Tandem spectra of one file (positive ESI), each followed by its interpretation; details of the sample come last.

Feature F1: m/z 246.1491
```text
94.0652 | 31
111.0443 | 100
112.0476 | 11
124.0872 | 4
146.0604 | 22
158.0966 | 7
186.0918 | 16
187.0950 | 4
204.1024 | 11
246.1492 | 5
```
Likely formula C15H19NO2 ([M+H]+, ion C15H20NO2+). Estimated probability 0.81. Retention 302 s.
Fragment ions: m/z 246.1492 C15H20NO2+ precursor | m/z 204.1024 C12H14NO2+ loss of C3H6 | m/z 186.0918 C12H12NO+ loss of C3H8O | m/z 158.0966 C11H12N+ loss of C4H8O2 | m/z 146.0604 C9H8NO+ loss of C6H12O | m/z 111.0443 C6H7O2+ loss of C9H13N | m/z 94.0652 C6H8N+ loss of C9H12O2

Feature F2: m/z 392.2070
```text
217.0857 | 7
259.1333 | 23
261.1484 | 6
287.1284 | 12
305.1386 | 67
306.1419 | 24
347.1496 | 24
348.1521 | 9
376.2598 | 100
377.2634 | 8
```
Best ion formula, uncertain: C21H30NO6+. Estimated probability 0.55. Retention 297 s.
Fragment ions: m/z 347.1496 C19H23O6+ loss of C2H7N | m/z 305.1386 C17H21O5+ loss of C4H9NO | m/z 287.1284 C17H19O4+ loss of C4H11NO2 | m/z 261.1484 C16H21O3+ loss of C5H9NO3 | m/z 259.1333 C16H19O3+ loss of C5H11NO3 | m/z 217.0857 C13H13O3+ loss of C8H17NO3

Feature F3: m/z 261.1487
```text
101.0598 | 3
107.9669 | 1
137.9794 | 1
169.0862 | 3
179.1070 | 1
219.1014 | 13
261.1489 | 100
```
Likely formula C16H20O3 ([M+H]+, ion C16H21O3+). Estimated probability 0.84. Retention 302 s.
Fragment ions: m/z 261.1489 C16H21O3+ precursor | m/z 219.1014 C13H15O3+ loss of C3H6 | m/z 179.1070 C11H15O2+ loss of C5H6O | m/z 169.0862 C9H13O3+ loss of C7H8 | m/z 101.0598 C5H9O2+ loss of C11H12O

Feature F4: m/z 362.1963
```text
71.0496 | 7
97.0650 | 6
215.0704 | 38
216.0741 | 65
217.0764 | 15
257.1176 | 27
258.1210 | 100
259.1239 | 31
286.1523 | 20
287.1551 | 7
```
Ion formula C20H28NO5+; adduct and structure open. This scan alone may not settle the call. Some main peaks are unassigned, so the spectrum may be mixed. Retention 287 s.

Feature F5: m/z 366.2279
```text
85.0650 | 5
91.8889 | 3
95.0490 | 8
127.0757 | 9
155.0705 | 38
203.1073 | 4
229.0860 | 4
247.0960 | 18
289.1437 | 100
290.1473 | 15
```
Likely formula C20H28O5 ([M+NH4]+, ion C20H32NO5+). Estimated probability 0.71. Retention 302 s.
Fragment ions: m/z 289.1437 C17H21O4+ loss of C3H11NO | m/z 155.0705 C8H11O3+ | m/z 127.0757 C7H11O2+ | m/z 95.0490 C6H7O+ | m/z 85.0650 C5H9O+

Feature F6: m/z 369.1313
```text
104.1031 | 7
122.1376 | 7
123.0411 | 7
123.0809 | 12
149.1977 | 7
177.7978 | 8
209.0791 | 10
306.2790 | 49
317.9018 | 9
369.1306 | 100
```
Ion formula C19H22NaO6+; adduct and structure open. Another ion of the same compound would help confirm this. Retention 297 s.

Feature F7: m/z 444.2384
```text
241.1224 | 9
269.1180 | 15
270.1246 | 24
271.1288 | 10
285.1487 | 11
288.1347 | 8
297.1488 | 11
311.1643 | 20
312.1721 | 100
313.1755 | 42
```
Likely formula C25H30O6 ([M+NH4]+, ion C25H34NO6+). Estimated probability 0.78. Retention 299 s.
Fragment ions: m/z 312.1721 C20H24O3+• | m/z 311.1643 C20H23O3+ loss of C5H11NO3 | m/z 297.1488 C19H21O3+ loss of C6H13NO3 | m/z 285.1487 C18H21O3+ loss of C7H13NO3 | m/z 269.1180 C17H17O3+ loss of C8H17NO3 | m/z 241.1224 C16H17O2+

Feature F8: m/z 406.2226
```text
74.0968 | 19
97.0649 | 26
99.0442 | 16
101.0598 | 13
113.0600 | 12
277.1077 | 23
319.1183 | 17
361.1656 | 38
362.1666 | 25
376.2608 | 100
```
Best ion formula, uncertain: C22H32NO6+. Another ion of the same compound would help confirm this. Estimated probability 0.74. Retention 295 s.
Fragment ions: m/z 361.1656 C20H25O6+ loss of C2H7N | m/z 319.1183 C17H19O6+ loss of C5H13N | m/z 277.1077 C15H17O5+ loss of C7H15NO | m/z 113.0600 C6H9O2+ | m/z 101.0598 C5H9O2+ | m/z 99.0442 C5H7O2+ | m/z 97.0649 C6H9O+ | m/z 74.0968 C4H12N+

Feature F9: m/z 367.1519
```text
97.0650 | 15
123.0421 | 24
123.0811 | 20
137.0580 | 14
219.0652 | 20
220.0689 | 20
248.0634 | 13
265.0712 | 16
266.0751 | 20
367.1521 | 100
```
Fragments with one fitting formula: 97.0650 C6H9O+. No formula scored well. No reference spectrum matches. Retention 290 s.

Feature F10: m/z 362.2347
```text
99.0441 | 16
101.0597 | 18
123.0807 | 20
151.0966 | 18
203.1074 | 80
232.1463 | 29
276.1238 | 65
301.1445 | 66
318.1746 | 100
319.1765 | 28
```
Fragments with one fitting formula: 151.0966 C6H15O4+, 101.0597 C5H9O2+, 99.0441 C5H7O2+. No formula scored well. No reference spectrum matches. Retention 306 s.

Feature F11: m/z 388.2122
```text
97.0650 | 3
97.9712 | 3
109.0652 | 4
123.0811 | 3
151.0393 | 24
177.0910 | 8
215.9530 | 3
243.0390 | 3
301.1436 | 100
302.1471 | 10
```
Best ion formula, uncertain: C22H30NO5+. Estimated probability 0.80. Retention 285 s.
Fragment ions: m/z 301.1436 C18H21O4+ loss of C4H9NO | m/z 177.0910 C11H13O2+ | m/z 151.0393 C8H7O3+

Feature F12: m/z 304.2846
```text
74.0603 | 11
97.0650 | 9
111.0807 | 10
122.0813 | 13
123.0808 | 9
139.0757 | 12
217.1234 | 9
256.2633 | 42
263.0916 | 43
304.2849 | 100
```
Ion formula C17H38NO3+; adduct and structure open. This scan alone may not settle the call. Estimated probability 0.96. Retention 289 s.
Fragment ions: m/z 304.2849 C17H38NO3+ precursor | m/z 256.2633 C16H34NO+ loss of CH4O2 | m/z 122.0813 C4H12NO3+ loss of C13H26 | m/z 111.0807 C7H11O+ loss of C10H27NO2 | m/z 97.0650 C6H9O+ | m/z 74.0603 C3H8NO+
Candidates for C17H38NO3 [M]+, with the chance of each: CCCCCCCCCCCCC[N+](O)(CCO)CCO (in silico), p=0.14 | something else, p=0.86

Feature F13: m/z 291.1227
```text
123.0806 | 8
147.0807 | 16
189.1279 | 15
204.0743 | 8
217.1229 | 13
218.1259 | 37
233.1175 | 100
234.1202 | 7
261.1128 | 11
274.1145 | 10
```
Likely formula C16H18O5 ([M+H]+, ion C16H19O5+). This scan alone may not settle the call. Estimated probability 0.87. Retention 286 s.
Fragment ions: m/z 261.1128 C15H17O4+ loss of CH2O | m/z 233.1175 C14H17O3+ loss of C2H2O2 | m/z 217.1229 C14H17O2+ loss of C2H2O3 | m/z 189.1279 C13H17O+ loss of C3H2O4 | m/z 147.0807 C10H11O+ loss of C6H8O4

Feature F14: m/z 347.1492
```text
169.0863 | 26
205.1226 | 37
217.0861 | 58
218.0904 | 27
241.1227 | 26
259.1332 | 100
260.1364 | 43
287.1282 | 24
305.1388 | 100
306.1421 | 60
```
[M+H]+ of C19H22O6; a weak lead is C=C(C)C1(O)OC2CC3(C)OC(=CC3=O)C(C)=CC3OC(=O)C1(C)C32 or something close to it. Estimated probability 0.52. Retention 298 s.
Fragment ions: m/z 305.1388 C17H21O5+ loss of C2H2O | m/z 287.1282 C17H19O4+ loss of C2H4O2 | m/z 259.1332 C16H19O3+ loss of C3H4O3 | m/z 241.1227 C16H17O2+ loss of C3H6O4 | m/z 217.0861 C13H13O3+ loss of C6H10O3 | m/z 205.1226 C13H17O2+ loss of C6H6O4 | m/z 169.0863 C9H13O3+ loss of C10H10O3

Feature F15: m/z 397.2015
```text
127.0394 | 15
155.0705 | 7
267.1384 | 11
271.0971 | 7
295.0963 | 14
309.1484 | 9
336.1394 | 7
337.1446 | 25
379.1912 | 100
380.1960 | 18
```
Likely formula C24H28O5 ([M+H]+, ion C24H29O5+). Estimated probability 0.75. Retention 297 s.
Fragment ions: m/z 379.1912 C24H27O4+ loss of H2O | m/z 337.1446 C21H21O4+ loss of C3H8O | m/z 309.1484 C20H21O3+ loss of C4H8O2 | m/z 295.0963 C18H15O4+ loss of C6H14O | m/z 271.0971 C16H15O4+ loss of C8H14O | m/z 267.1384 C18H19O2+ loss of C6H10O3 | m/z 155.0705 C8H11O3+ | m/z 127.0394 C6H7O3+

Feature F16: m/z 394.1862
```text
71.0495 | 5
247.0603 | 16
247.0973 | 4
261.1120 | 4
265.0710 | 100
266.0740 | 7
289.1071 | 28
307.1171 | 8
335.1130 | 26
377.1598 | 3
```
Best ion formula, uncertain: C20H28NO7+. Estimated probability 0.69. Retention 285 s.
Fragment ions: m/z 335.1130 C17H19O7+ loss of C3H9N | m/z 289.1071 C16H17O5+ loss of C4H11NO2 | m/z 265.0710 C13H13O6+ loss of C7H15NO | m/z 247.0603 C13H11O5+ loss of C7H17NO2 | m/z 71.0495 C4H7O+

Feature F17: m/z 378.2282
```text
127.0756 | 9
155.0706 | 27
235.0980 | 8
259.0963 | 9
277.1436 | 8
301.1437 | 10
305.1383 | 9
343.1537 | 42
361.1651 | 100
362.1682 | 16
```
Ion formula C21H32NO5+; adduct and structure open. This scan alone may not settle the call. Some main peaks are unassigned, so the spectrum may be mixed. Retention 300 s.

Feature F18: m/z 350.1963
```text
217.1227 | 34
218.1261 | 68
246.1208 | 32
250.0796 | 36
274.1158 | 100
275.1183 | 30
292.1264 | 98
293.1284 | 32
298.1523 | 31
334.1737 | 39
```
Best ion formula, uncertain: C19H28NO5+. Some main peaks are unassigned, so the spectrum may be mixed. Retention 286 s.

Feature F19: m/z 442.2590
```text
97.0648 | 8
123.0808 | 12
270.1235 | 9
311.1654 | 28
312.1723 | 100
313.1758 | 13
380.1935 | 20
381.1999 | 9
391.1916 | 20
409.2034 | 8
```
Fragments with one fitting formula: 97.0648 C6H9O+. Ranked ion formulas (unconfirmed): C26H36NO5+ (51% of fragment height). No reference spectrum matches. Retention 297 s.

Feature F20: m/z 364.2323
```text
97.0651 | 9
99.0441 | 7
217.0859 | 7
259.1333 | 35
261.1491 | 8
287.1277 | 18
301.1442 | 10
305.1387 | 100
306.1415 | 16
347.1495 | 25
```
Fragments with one fitting formula: 99.0441 C5H7O2+, 97.0651 C6H9O+. No formula scored well. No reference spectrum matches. Retention 297 s.

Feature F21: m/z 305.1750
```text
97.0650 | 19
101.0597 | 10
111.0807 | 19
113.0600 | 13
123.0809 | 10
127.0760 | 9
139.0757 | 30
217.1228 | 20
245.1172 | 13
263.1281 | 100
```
Best ion formula, uncertain: C18H25O4+. Estimated probability 0.88. Retention 301 s.
Fragment ions: m/z 263.1281 C15H19O4+ loss of C3H6 | m/z 245.1172 C15H17O3+ loss of C3H8O | m/z 217.1228 C14H17O2+ loss of C4H8O2 | m/z 139.0757 C8H11O2+ loss of C10H14O2 | m/z 127.0760 C7H11O2+ loss of C11H14O2 | m/z 113.0600 C6H9O2+ loss of C12H16O2 | m/z 111.0807 C7H11O+ loss of C11H14O3 | m/z 101.0597 C5H9O2+ | m/z 97.0650 C6H9O+

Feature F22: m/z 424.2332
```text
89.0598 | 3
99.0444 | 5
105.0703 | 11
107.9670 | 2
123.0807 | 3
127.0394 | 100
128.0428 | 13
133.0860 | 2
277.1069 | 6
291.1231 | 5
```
Likely formula C22H30O7 ([M+NH4]+, ion C22H34NO7+). Estimated probability 0.86. Retention 304 s.
Fragment ions: m/z 291.1231 C16H19O5+ loss of C6H15NO2 | m/z 277.1069 C15H17O5+ loss of C7H17NO2 | m/z 127.0394 C6H7O3+ | m/z 105.0703 C8H9+ | m/z 99.0444 C5H7O2+
Candidates for C22H30O7 [M+NH4]+, with the chance of each: Oudemansin I, COC=C(C(=O)OC)C(C)C(C=Cc1ccc2c(c1)OC(C)(C)C(O)CO2)OC, p=0.10 | something else, p=0.90

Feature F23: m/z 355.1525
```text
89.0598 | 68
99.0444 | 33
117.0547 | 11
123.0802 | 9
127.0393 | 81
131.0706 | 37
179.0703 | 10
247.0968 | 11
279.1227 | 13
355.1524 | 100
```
Best ion formula, uncertain: C19H24NaO5+. Another ion of the same compound would help confirm this. Estimated probability 0.79. Retention 298 s.
Fragment ions: m/z 355.1524 C19H24NaO5+ precursor | m/z 279.1227 C15H19O5+ loss of C4H5Na | m/z 247.0968 C14H15O4+ loss of C5H9NaO | m/z 179.0703 C10H11O3+ loss of C9H13NaO2 | m/z 131.0706 C6H11O3+ | m/z 127.0393 C6H7O3+ | m/z 117.0547 C5H9O3+ | m/z 99.0444 C5H7O2+

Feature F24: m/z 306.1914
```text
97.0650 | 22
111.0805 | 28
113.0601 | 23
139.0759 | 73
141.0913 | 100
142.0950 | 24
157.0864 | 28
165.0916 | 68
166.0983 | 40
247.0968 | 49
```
Likely formula C14H24O6 ([M+NH4]+, ion C14H28NO6+). Estimated probability 0.86. Retention 307 s.
Fragment ions: m/z 166.0983 C10H14O2+• | m/z 165.0916 C10H13O2+ loss of C4H15NO4 | m/z 157.0864 C8H13O3+ loss of C6H15NO3 | m/z 141.0913 C8H13O2+ loss of C6H15NO4 | m/z 139.0759 C8H11O2+ loss of C6H17NO4 | m/z 113.0601 C6H9O2+ loss of C8H19NO4 | m/z 111.0805 C7H11O+ loss of C7H17NO5 | m/z 97.0650 C6H9O+

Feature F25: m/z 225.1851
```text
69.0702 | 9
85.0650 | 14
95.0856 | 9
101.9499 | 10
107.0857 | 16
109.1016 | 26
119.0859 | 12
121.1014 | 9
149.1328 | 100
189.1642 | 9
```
Likely formula C14H24O2 ([M+H]+, ion C14H25O2+). Estimated probability 0.89. Retention 299 s.
Fragment ions: m/z 189.1642 C14H21+ loss of 2 H2O | m/z 149.1328 C11H17+ loss of C3H8O2 | m/z 121.1014 C9H13+ loss of C5H12O2 | m/z 119.0859 C9H11+ loss of C5H14O2 | m/z 109.1016 C8H13+ loss of C6H12O2 | m/z 107.0857 C8H11+ loss of C6H14O2 | m/z 95.0856 C7H11+ loss of C7H14O2 | m/z 85.0650 C5H9O+ loss of C9H16O | m/z 69.0702 C5H9+ loss of C9H16O2

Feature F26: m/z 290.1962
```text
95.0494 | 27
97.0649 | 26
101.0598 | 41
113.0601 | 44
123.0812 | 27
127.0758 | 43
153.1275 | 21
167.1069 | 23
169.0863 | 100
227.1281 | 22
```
Likely formula C14H24O5 ([M+NH4]+, ion C14H28NO5+). Estimated probability 0.88. Retention 284 s.
Fragment ions: m/z 227.1281 C12H19O4+ loss of C2H9NO | m/z 153.1275 C10H17O+ loss of C4H11NO4 | m/z 127.0758 C7H11O2+ loss of C7H17NO3 | m/z 113.0601 C6H9O2+ loss of C8H19NO3 | m/z 101.0598 C5H9O2+ loss of C9H19NO3 | m/z 97.0649 C6H9O+ loss of C8H19NO4 | m/z 95.0494 C6H7O+ loss of C8H21NO4

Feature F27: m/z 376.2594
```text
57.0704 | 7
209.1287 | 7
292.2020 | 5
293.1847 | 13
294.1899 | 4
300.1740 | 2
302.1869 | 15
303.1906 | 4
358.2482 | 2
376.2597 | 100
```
Likely CC(C)(C)C(=O)Nc1cc(NC(=O)C(C)(C)C)cc(NC(=O)C(C)(C)C)c1 (C21H33N3O3, [M+H]+). Likely class: Benzene and substituted derivatives. Estimated probability 0.76. Retention 294 s.
Fragment ions: m/z 376.2597 C21H34N3O3+ precursor | m/z 302.1869 C17H24N3O2+ loss of C4H10O | m/z 292.2020 C16H26N3O2+ (piece *Nc1cc(NC(=O)C(C)(C)C)cc(NC(=O)C(C)(C)C)c1) | m/z 209.1287 C11H17N2O2+ loss of C10H17NO | m/z 57.0704 C4H9+ (piece *C(C)(C)C)
Candidates for C21H33N3O3 [M+H]+, with the chance of each: CC(C)(C)C(=O)Nc1cc(NC(=O)C(C)(C)C)cc(NC(=O)C(C)(C)C)c1, p=0.76 | something else, p=0.24

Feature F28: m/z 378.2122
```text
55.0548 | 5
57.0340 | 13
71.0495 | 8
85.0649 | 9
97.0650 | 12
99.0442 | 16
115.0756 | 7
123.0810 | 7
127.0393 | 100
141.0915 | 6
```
Likely formula C17H28O8 ([M+NH4]+, ion C17H32NO8+). Estimated probability 0.88. Retention 303 s.
Fragment ions: m/z 141.0915 C8H13O2+ | m/z 127.0393 C6H7O3+ | m/z 115.0756 C6H11O2+ | m/z 99.0442 C5H7O2+ | m/z 97.0650 C6H9O+ | m/z 85.0649 C5H9O+ | m/z 71.0495 C4H7O+ | m/z 57.0340 C3H5O+ | m/z 55.0548 C4H7+

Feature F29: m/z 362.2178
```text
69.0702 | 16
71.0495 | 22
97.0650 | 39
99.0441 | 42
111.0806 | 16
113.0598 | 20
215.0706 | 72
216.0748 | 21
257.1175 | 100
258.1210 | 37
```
Ion formula C17H32NO7+; adduct and structure open. This scan alone may not settle the call. Some main peaks are unassigned, so the spectrum may be mixed. Retention 292 s.

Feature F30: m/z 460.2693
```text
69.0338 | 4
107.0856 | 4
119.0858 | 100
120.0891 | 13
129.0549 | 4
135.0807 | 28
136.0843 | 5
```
Fragments with one fitting formula: 135.0807 C9H11O+, 119.0858 C9H11+. No formula scored well. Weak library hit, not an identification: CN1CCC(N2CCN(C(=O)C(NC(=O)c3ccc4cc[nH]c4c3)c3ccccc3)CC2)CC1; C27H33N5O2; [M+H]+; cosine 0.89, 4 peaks. Retention 305 s.

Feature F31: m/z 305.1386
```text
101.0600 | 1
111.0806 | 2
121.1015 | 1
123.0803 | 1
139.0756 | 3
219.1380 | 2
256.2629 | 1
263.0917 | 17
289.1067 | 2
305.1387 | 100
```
Best ion formula, uncertain: C17H21O5+. Estimated probability 0.65. Retention 290 s.
Fragment ions: m/z 305.1387 C17H21O5+ precursor | m/z 263.0917 C14H15O5+ loss of C3H6 | m/z 219.1380 C14H19O2+ loss of C3H2O3 | m/z 139.0756 C8H11O2+ loss of C9H10O3 | m/z 121.1015 C9H13+ loss of C8H8O5 | m/z 111.0806 C7H11O+ loss of C10H10O4 | m/z 101.0600 C5H9O2+

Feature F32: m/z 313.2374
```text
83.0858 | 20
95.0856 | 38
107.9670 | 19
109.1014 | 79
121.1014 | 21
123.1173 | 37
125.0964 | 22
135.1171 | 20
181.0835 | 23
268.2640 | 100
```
Ion formula C18H33O4+; adduct and structure open. Estimated probability 1.00. Retention 305 s.
Fragment ions: m/z 135.1171 C10H15+ loss of C8H18O4 | m/z 125.0964 C8H13O+ loss of C10H20O3 | m/z 123.1173 C9H15+ loss of C9H18O4 | m/z 121.1014 C9H13+ loss of C9H20O4 | m/z 109.1014 C8H13+ | m/z 95.0856 C7H11+ | m/z 83.0858 C6H11+

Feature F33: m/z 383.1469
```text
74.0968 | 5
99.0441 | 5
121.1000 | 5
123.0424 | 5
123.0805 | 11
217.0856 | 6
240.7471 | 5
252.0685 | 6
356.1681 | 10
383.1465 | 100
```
Tentatively Triptolide, CC(C)C12OC1C1OC13C1(C)CCC4=C(COC4=O)C1CC1OC13C2O (C20H24O6, [M+Na]+). Estimated probability 0.64. Retention 298 s.
Fragment ions: m/z 383.1465 C20H24NaO6+ precursor | m/z 217.0856 C13H13O3+ loss of C7H11NaO3 | m/z 123.0424 C5H8NaO2+ | m/z 99.0441 C5H7O2+
Candidates for C20H24O6 [M+Na]+, with the chance of each: Triptolide, CC(C)C12OC1C1OC13C1(C)CCC4=C(COC4=O)C1CC1OC13C2O, p=0.64 | something else, p=0.36

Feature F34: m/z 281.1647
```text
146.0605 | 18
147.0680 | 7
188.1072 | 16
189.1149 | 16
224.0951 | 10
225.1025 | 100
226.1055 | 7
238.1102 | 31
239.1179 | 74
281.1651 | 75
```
Best ion formula, uncertain: C18H21N2O+. Estimated probability 0.73. Retention 284 s.
Fragment ions: m/z 281.1651 C18H21N2O+ precursor | m/z 239.1179 C15H15N2O+ loss of C3H6 | m/z 238.1102 C15H14N2O+• | m/z 225.1025 C14H13N2O+ loss of C4H8 | m/z 224.0951 C14H12N2O+• | m/z 189.1149 C12H15NO+• | m/z 188.1072 C12H14NO+ loss of C6H7N | m/z 146.0605 C9H8NO+ loss of C9H13N

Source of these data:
Organism: Homo sapiens
Instrument: Q Exactive
Material: tooth crown (enamel and dentin)
Treatment: peroxymonosulfate bleaching
Method: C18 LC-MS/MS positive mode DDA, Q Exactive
Dataset: phase 3 300 human teeth samples
Repository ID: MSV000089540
